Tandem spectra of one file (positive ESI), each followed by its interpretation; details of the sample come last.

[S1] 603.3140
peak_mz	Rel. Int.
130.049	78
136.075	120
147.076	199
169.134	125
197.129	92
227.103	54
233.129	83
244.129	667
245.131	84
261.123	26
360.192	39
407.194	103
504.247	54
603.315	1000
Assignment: Likely CC(C)C(N)C(=O)N1CCCC1C(=O)NC(Cc1ccc(O)cc1)C(=O)N1CCCC1C(=O)NC(CCC(N)=O)C(=O)O or a close isomer (C29H42N6O8, [M+H]+). Likely class: Polypeptides. (p = 0.78). tR 130 s.
Structure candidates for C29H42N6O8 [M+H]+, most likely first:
- CC(C)C(N)C(=O)N1CCCC1C(=O)NC(Cc1ccc(O)cc1)C(=O)N1CCCC1C(=O)NC(CCC(N)=O)C(=O)O (0.78)
- other (0.22)

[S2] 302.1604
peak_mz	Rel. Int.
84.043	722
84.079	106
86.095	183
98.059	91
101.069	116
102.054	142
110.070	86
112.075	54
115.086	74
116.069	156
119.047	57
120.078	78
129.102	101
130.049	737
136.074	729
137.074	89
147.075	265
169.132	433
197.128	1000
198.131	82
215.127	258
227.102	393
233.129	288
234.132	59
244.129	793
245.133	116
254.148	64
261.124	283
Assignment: By mass alone: 116.069 C5H10NO2+, 115.086 C5H11N2O+, 102.054 C4H8NO2+, 101.069 C4H9N2O+, 86.095 C5H12N+. Commonly read as 86.095 (leucine or isoleucine immonium), though other structures fit. Ranked ion formulas (unconfirmed): C15H20N5O2+ (score 0.32, explains 85%). tR 131 s.

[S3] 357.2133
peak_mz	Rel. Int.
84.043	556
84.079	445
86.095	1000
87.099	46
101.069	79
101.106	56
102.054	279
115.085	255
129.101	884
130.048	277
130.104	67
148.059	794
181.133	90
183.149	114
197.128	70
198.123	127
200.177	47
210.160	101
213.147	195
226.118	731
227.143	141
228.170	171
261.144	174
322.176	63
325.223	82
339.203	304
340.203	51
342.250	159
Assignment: Neutral losses: H2O to 339.203, C5H7NO3 to 228.170. Ion C16H29N4O5+, likely [M+H]+ of C16H28N4O5; structure open. (p = 0.87). tR 131 s.

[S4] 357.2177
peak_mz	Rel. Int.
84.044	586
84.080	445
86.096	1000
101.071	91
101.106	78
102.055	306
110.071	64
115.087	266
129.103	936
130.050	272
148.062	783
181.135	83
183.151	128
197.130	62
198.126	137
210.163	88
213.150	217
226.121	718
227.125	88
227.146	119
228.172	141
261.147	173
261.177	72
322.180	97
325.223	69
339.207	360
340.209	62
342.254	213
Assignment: Neutral losses: H2O to 339.207, C5H7NO3 to 228.172. Tentative composition C16H29N4O5+. (p = 0.62). tR 132 s.

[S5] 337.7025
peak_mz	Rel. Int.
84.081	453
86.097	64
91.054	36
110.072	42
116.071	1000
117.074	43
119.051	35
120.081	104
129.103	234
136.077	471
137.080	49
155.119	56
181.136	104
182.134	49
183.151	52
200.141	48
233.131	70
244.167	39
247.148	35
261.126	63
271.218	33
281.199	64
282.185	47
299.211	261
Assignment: By mass alone: 116.071 C5H10NO2+, 86.097 C5H12N+, 84.081 C5H10N+. Commonly read as 84.081 (lysine or pipecolate immonium), though other structures fit. tR 133 s.

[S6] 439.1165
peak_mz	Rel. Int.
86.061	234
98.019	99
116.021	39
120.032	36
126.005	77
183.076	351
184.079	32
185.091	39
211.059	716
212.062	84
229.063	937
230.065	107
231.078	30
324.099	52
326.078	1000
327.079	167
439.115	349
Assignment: By mass alone: 86.061 C4H8NO+. Ranked ion formulas (unconfirmed): C19H23N2O8S+ (score 0.12, explains 98%). tR 151 s.

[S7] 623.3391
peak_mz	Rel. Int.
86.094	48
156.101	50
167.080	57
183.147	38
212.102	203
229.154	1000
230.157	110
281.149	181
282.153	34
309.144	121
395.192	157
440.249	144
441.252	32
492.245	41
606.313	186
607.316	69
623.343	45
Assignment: Neutral losses: NH3 to 606.313. Ion C29H47N6O9+, likely [M+H]+ of C29H46N6O9; structure open. (p = 0.80). tR 173 s.

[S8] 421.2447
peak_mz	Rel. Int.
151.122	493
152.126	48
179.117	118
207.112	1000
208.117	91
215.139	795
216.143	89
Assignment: Fragments: 215.139 C10H19N2O3+, 207.112 C11H15N2O2+. Ion C21H33N4O5+, likely [M+H]+ of C21H32N4O5; structure open. Likely class: Carboxylic acids and derivatives. (p = 0.84). tR 176 s.

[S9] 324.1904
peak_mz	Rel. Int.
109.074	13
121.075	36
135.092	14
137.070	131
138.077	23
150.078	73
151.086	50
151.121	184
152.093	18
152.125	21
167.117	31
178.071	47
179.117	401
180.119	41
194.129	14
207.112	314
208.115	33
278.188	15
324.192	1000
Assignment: Ion C16H26N3O4+, likely [M+H]+ of C16H25N3O4; structure open. Likely class: Carboxylic acids and derivatives. (p = 0.89). tR 178 s.

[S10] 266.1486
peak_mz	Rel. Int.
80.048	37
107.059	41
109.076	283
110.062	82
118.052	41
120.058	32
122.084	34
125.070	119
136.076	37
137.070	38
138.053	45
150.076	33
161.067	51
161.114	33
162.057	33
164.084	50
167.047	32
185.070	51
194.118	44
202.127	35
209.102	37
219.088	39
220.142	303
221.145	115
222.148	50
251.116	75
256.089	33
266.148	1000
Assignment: Neutral losses: CH2O2 to 220.142. Ranked ion formulas (unconfirmed): C13H20N3O3+ (score 0.46, explains 75%). tR 182 s.

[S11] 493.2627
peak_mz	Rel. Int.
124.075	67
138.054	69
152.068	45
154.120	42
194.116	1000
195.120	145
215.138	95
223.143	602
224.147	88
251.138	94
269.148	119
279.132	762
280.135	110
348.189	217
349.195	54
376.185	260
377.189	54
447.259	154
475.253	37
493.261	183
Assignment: Neutral losses: CH2O2 to 447.259. Peaks explained: 376.185 C19H26N3O5+, 348.189 C18H26N3O4+, 223.143 C12H19N2O2+, 194.116 C11H16NO2+. Ion C24H37N4O7+, likely [M+H]+ of C24H36N4O7; structure open. (p = 0.87). tR 183 s.

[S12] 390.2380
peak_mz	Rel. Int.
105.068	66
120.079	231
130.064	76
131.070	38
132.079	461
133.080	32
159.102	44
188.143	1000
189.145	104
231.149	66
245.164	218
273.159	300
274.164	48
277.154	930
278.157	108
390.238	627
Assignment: Tentative composition C21H32N3O4+. (p = 0.78). tR 185 s.

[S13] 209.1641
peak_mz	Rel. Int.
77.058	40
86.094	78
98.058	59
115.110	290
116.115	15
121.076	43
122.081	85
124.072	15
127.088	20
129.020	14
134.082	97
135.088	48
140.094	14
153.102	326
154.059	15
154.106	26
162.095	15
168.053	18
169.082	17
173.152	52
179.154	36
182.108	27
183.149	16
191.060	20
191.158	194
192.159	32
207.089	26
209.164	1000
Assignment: Neutral losses: CH2O to 179.154, C4H8 to 153.102. Ion C12H21N2O+, likely [M+H]+ of C12H20N2O; structure open. This scan alone may not settle the call. (p = 0.81). tR 185 s.
Structure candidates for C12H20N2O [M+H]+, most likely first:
- Cc1cc(N(C)CC(C)C)c(CO)cn1 (0.08)
- [4-[butyl(methyl)amino]-6-methyl-3-pyridinyl]methanol, CCCCN(C)c1cc(C)ncc1CO (0.03)
- other (0.89)

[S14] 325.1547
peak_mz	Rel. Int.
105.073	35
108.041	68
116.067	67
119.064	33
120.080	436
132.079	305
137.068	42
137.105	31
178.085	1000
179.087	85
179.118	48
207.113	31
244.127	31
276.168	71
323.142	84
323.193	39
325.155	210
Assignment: Ion C19H21N2O3+, likely [M+H]+ of C19H20N2O3; structure open. (p = 0.89). tR 185 s.
Structure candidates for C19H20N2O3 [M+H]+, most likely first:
- NC(Cc1ccccc1)C(=O)N1Cc2ccccc2CC1C(=O)O (0.48)
- O=C(O)C(Cc1ccccc1)NC(=O)C1Cc2ccccc2CN1 (0.14)
- other (0.38)

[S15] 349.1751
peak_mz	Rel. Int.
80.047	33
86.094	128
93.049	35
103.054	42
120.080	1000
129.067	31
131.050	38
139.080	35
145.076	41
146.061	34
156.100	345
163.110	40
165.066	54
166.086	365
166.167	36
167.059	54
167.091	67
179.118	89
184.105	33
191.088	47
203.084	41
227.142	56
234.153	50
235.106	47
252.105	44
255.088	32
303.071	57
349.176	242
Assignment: Fragments: 166.086 C9H12NO2+, 156.100 C8H14NO2+, 120.080 C8H10N+. Tentative composition C18H25N2O5+. Likely class: Carboxylic acids and derivatives. (p = 0.67). tR 187 s.
Structure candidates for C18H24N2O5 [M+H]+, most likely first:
- CC(C)CC(NC(=O)CC=O)C(=O)NC(Cc1ccccc1)C(=O)O (0.14)
- other (0.86)

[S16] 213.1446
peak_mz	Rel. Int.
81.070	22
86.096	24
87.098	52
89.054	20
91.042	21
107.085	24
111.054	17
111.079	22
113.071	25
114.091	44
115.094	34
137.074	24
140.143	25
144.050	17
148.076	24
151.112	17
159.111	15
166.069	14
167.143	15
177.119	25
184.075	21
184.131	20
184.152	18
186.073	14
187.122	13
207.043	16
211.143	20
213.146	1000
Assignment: Neutral losses: 3 H2O to 159.111. By mass alone: 140.143 C9H18N+. tR 189 s.

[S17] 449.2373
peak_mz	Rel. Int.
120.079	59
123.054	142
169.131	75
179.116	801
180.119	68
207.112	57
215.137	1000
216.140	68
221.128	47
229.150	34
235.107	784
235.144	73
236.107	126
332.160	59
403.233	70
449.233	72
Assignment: Main product ions: 235.107 C12H15N2O3+, 215.137 C10H19N2O3+, 179.116 C10H15N2O+. Ion C22H33N4O6+, likely [M+H]+ of C22H32N4O6; structure open. (p = 0.80). tR 189 s.

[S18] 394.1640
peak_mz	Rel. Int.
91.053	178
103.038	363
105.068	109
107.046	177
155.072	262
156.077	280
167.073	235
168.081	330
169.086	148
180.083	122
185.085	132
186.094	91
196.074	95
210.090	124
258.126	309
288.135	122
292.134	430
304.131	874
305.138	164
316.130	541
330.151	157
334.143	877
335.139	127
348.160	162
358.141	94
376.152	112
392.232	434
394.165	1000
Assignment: Neutral losses: H2O to 376.152, 2 H2O to 358.141, CH2O2 to 348.160, C2H4O2 to 334.143. Tentative composition C23H24NO5+. (p = 0.68). tR 191 s.

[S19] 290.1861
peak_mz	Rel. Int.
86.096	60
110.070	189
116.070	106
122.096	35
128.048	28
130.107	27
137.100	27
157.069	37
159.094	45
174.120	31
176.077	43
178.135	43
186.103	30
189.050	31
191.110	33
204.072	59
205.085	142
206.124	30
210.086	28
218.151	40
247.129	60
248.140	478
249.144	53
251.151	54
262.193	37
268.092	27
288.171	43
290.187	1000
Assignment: Neutral losses: C3H6 to 248.140. Tentative composition C16H24N3O2+. This scan alone may not settle the call. (p = 0.72). tR 195 s.

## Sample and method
Source: Enterococcus faecalis
Instrument: maXis 4G
Study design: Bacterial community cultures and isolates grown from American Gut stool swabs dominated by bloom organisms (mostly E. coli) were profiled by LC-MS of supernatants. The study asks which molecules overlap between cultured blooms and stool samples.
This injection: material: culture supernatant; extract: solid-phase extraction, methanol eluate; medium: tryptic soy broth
Study: AMG Bloom Attack
MassIVE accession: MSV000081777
